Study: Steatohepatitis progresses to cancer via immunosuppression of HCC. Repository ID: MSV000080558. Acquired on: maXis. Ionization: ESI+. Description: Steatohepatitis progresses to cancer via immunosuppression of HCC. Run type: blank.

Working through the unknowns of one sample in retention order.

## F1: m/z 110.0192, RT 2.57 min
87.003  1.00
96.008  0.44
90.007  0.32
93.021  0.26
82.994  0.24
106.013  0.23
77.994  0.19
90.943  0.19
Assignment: Reads as magnesium adduct ion (MgC2H7O2Na+). A better scan would help confirm this. Confidence 0.80.

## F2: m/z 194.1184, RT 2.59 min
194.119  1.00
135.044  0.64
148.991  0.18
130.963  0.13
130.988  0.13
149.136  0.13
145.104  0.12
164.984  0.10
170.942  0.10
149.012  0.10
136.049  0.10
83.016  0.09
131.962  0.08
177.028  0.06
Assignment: Ion formula probably C11H16NO2+. A better scan would help confirm this.

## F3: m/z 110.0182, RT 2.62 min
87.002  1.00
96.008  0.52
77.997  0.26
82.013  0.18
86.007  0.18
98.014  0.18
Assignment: Reads as magnesium adduct ion (MgC2H7O2Na+). A better scan would help confirm this. Confidence 0.80.

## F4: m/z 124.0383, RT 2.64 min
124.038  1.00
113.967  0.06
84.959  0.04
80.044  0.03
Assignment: Ion formula probably C6H6NO2+. A better scan would help confirm this.

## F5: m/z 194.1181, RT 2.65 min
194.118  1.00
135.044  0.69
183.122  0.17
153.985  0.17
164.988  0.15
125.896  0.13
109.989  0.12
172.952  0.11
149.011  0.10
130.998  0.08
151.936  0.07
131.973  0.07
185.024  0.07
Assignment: Ion formula probably C11H16NO2+. A better scan would help confirm this.

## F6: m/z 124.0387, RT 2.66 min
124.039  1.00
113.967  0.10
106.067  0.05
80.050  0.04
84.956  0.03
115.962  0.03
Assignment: Composition C6H6NO2+; not identified further. A better scan would help confirm this.

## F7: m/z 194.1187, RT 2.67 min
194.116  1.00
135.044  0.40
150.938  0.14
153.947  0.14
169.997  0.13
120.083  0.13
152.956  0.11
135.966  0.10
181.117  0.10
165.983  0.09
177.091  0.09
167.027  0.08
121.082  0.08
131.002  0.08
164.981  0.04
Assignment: Composition C11H16NO2+; not identified further. A better scan would help confirm this.

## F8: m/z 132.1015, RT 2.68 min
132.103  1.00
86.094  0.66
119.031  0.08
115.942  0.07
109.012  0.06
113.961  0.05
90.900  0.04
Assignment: Composition C6H14NO2+; not identified further. A better scan would help confirm this.

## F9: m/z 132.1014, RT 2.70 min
132.102  1.00 <C6H14NO2+ precursor>
86.095  0.75 <C5H12N+>
112.028  0.14
87.100  0.12
116.003  0.12
118.023  0.11
108.988  0.10
88.011  0.08
Assignment: Likely formula C6H13NO2 ([M+H]+, ion C6H14NO2+). Likely class: Carboxylic acids and derivatives. A better scan would help confirm this. Confidence 0.92.
Possible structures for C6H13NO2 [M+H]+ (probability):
2-(propylamino)propanoic acid, CCCNC(C)C(=O)O, p=0.09
Leucine, CC(C)CC(N)C(=O)O, p=0.08
not listed, p=0.83

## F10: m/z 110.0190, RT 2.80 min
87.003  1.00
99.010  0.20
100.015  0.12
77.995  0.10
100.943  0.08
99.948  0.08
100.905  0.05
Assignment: Reads as magnesium adduct ion (MgC2H7O2Na+). A better scan would help confirm this. Confidence 0.80.

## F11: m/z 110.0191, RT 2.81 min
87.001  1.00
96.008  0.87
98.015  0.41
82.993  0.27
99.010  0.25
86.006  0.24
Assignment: Reads as magnesium adduct ion (MgC2H7O2Na+). Confidence 0.81.

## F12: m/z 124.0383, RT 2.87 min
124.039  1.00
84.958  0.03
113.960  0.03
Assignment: Ion formula probably C6H6NO2+. A better scan would help confirm this.

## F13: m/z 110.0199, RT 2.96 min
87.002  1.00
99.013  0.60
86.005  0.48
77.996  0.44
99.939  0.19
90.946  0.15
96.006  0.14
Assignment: Reads as magnesium adduct ion (MgC2H7O2Na+). Confidence 0.81.

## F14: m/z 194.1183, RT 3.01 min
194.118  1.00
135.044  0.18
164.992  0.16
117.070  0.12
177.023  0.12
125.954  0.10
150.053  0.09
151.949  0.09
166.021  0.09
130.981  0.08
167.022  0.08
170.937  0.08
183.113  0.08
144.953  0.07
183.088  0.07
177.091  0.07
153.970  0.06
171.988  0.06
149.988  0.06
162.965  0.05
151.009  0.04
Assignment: Ion formula probably C11H16NO2+. A better scan would help confirm this.

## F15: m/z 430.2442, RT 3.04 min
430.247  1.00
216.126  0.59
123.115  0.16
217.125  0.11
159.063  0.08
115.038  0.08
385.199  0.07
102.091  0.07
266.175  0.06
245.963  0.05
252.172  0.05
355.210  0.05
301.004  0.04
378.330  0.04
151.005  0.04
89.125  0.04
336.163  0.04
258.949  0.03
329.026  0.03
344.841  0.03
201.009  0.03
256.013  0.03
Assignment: Composition C21H36NO8+; not identified further. A better scan would help confirm this.

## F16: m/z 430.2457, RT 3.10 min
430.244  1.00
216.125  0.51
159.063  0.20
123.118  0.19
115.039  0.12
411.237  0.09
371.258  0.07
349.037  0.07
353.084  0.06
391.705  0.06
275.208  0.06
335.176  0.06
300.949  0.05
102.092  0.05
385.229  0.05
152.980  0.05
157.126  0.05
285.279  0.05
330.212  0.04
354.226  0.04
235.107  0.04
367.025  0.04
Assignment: Ion formula probably C21H36NO8+. A better scan would help confirm this.

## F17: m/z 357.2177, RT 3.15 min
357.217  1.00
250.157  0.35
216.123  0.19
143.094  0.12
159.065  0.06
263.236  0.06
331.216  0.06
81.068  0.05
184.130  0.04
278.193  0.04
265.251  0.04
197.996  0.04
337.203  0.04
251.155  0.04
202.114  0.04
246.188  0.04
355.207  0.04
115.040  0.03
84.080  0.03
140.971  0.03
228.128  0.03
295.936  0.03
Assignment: Small ions: 84.080 C5H10N+. No confident formula. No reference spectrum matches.

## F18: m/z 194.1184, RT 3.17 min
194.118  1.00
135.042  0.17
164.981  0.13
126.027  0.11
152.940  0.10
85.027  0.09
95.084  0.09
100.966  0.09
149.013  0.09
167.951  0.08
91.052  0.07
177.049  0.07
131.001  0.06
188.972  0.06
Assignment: Composition C11H16NO2+; not identified further. A better scan would help confirm this.

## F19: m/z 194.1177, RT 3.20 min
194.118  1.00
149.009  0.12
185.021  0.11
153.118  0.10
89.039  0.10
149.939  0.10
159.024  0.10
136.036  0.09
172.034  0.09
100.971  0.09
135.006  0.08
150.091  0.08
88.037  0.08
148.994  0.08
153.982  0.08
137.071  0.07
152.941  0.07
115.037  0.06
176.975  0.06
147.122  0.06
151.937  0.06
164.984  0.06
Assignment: Ion formula probably C11H16NO2+. A better scan would help confirm this.

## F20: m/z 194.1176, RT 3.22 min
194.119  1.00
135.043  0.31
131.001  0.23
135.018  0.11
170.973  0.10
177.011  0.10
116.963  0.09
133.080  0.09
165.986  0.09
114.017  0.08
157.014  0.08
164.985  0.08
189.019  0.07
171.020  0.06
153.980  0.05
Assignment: Ion formula probably C11H16NO2+.

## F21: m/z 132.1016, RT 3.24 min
86.095  1.00 <C5H12N+>
132.101  0.94 <C6H14NO2+ precursor>
113.964  0.07
112.026  0.06
116.976  0.06
104.007  0.05
87.097  0.04
Assignment: Tentatively Leucine, CC(C)CC(N)C(=O)O or a related isomer (C6H13NO2, [M+H]+). Likely class: Carboxylic acids and derivatives. Confidence 0.59.
Possible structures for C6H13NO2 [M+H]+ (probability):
Leucine, CC(C)CC(N)C(=O)O, p=0.59
Isoleucine, CCC(C)C(N)C(=O)O, p=0.06
not listed, p=0.35

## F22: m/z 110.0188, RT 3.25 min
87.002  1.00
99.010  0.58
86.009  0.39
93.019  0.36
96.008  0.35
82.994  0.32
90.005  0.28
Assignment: Reads as magnesium adduct ion (MgC2H7O2Na+). A better scan would help confirm this. Confidence 0.80.
